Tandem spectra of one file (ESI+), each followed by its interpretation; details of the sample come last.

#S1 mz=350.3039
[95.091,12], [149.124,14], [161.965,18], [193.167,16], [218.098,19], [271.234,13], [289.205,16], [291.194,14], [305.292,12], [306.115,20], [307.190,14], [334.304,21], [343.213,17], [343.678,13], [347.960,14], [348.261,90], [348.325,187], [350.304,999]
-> Ion formula probably C22H40NO2+. This scan alone may not settle the call. Observed at 437 s.

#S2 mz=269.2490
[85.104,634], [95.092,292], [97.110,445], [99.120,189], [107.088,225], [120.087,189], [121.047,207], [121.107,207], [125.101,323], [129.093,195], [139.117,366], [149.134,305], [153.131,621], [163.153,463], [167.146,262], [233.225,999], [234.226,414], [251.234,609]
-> Ion formula probably C17H33O2+. Some main peaks are unassigned, so the spectrum may be mixed. Observed at 438 s.

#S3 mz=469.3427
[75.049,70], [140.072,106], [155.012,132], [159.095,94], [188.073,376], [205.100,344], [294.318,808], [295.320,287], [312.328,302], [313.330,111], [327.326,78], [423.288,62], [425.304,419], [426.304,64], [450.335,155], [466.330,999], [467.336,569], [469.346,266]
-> Likely formula C29H44N2O3 ([M+H]+, ion C29H45N2O3+). Observed at 439 s.

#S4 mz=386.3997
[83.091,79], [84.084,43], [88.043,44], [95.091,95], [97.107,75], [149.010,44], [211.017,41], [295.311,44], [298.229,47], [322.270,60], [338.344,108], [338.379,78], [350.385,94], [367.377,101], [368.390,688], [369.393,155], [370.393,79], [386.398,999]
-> Ion formula probably C24H52NO2+. Confidence 0.85. Observed at 440 s.

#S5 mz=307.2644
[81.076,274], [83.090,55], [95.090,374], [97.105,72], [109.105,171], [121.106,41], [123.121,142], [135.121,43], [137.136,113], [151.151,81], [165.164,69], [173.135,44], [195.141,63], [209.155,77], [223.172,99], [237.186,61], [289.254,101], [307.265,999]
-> Ion formula C20H35O2+; adduct and structure open. This scan alone may not settle the call. Observed at 440 s.

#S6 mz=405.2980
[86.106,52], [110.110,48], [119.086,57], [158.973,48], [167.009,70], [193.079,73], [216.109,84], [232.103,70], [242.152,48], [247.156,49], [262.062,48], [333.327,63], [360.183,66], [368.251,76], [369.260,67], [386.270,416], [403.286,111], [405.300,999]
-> Ion formula probably C23H42NaO4+. Another ion of the same compound would help confirm this. Observed at 440 s.

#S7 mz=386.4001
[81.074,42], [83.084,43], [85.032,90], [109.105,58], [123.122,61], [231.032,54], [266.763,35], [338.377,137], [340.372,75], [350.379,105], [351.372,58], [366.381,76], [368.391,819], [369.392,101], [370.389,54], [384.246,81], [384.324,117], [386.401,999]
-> Ion formula probably C24H52NO2+. Confidence 0.80. Observed at 440 s.

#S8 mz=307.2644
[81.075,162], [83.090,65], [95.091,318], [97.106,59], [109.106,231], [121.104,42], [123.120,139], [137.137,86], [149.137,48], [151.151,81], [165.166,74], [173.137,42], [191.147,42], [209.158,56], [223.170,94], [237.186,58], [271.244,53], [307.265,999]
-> Ion formula C20H35O2+; adduct and structure open. This scan alone may not settle the call. Observed at 441 s.

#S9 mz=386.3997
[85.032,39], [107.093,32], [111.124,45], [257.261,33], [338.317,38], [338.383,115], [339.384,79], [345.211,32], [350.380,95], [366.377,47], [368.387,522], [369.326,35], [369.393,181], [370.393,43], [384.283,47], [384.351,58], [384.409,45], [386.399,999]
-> Ion formula probably C24H52NO2+. Confidence 0.83. Observed at 441 s.

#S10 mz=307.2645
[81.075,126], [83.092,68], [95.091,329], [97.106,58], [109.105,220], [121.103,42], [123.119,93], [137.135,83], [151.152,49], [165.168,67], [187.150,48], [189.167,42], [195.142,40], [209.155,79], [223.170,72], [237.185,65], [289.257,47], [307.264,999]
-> Ion formula C20H35O2+; adduct and structure open. This scan alone may not settle the call. Observed at 442 s.

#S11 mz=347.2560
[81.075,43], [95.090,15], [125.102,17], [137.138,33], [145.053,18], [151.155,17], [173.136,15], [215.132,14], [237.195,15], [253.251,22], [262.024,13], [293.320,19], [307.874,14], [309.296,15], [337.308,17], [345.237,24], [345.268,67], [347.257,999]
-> Ion formula probably C22H35O3+. This scan alone may not settle the call. Observed at 442 s.

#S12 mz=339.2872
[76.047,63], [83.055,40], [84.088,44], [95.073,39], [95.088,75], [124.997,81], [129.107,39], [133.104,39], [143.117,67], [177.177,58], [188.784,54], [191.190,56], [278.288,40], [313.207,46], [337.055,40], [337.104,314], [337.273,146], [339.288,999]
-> Ion formula probably C21H39O3+. This scan alone may not settle the call. Observed at 442 s.

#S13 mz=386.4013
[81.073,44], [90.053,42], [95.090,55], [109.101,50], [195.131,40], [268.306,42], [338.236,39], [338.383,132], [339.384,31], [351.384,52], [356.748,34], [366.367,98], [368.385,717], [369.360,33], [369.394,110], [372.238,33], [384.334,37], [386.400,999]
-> Ion formula probably C24H52NO2+. This scan alone may not settle the call. Observed at 442 s.

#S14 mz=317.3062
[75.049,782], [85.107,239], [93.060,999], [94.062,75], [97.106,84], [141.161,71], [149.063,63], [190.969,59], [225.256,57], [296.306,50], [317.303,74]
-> Ion formula C19H41O3+; adduct and structure open. This scan alone may not settle the call. Some main peaks are unassigned, so the spectrum may be mixed. Observed at 443 s.

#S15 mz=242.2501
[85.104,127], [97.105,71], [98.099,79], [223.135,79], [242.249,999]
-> Ion formula C15H32NO+; adduct and structure open. This scan alone may not settle the call. Observed at 443 s.

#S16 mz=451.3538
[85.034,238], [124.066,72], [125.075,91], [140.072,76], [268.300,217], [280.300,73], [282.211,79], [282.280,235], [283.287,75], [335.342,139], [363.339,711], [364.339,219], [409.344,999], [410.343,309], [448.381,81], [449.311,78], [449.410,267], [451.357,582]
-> Formula candidates: C26H47N2O4+, score 0.38. Neutral losses: C2H2O to 409.344. Observed at 443 s.

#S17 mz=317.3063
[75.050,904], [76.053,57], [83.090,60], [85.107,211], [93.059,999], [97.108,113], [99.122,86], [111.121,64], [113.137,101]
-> Ion formula probably C19H41O3+. This scan alone may not settle the call. Some main peaks are unassigned, so the spectrum may be mixed. Observed at 445 s.

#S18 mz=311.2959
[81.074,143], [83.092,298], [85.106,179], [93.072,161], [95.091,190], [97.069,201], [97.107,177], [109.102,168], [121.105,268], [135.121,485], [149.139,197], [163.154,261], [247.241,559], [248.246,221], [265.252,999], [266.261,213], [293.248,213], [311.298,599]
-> Tentatively the lipid FA 18:1 ethyl ester (C20H38O2, [M+H]+). Some main peaks are unassigned, so the spectrum may be mixed. Observed at 445 s.

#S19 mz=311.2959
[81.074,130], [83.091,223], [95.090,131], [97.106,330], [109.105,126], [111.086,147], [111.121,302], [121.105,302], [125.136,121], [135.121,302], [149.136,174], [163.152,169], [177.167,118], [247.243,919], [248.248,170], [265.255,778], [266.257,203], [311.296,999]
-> Ion formula C20H39O2+; adduct and structure open. This scan alone may not settle the call. Some main peaks are unassigned, so the spectrum may be mixed. Observed at 445 s.

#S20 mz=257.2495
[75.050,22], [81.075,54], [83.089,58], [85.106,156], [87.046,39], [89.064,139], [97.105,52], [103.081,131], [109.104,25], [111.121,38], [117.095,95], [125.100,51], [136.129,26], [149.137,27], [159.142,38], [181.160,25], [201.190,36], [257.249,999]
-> Ion formula probably C16H33O2+. Observed at 446 s.

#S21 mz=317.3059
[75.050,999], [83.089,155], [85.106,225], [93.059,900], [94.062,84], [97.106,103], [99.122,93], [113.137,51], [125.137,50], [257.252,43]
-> Ion formula C19H41O3+; adduct and structure open. This scan alone may not settle the call. Some main peaks are unassigned, so the spectrum may be mixed. Observed at 446 s.

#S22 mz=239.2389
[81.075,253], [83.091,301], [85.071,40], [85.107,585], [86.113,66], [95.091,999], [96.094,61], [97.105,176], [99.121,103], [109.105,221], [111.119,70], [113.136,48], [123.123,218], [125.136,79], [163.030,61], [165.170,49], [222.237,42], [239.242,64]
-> Ion formula probably C16H31O+. Some main peaks are unassigned, so the spectrum may be mixed. Observed at 447 s.

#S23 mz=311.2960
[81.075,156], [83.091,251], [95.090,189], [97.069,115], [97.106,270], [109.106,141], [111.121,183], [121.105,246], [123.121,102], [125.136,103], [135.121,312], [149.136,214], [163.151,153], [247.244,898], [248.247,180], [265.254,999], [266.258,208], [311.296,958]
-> Ion formula C20H39O2+; adduct and structure open. This scan alone may not settle the call. Observed at 447 s.

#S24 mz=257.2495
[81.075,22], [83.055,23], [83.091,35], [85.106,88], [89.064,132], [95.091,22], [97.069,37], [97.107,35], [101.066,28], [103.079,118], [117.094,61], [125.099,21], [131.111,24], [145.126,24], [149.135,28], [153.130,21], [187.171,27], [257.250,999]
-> Ion formula C16H33O2+; adduct and structure open. This scan alone may not settle the call. Observed at 447 s.

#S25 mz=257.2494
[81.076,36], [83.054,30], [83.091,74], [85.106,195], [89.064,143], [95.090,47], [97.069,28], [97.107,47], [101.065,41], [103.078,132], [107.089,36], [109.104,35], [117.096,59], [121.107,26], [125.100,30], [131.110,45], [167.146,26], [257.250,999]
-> Ion formula C16H33O2+; adduct and structure open. This scan alone may not settle the call. Observed at 448 s.

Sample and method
Species: Homo sapiens
Mass spectrometer: impact
Study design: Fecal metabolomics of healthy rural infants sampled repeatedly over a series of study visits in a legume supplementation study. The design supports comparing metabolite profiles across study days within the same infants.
Material: feces
Method: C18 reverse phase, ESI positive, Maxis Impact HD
Extract: ethanol-water (9:1)
Clinical group: healthy
Time: day 2
Dataset: Malawi Legume Study
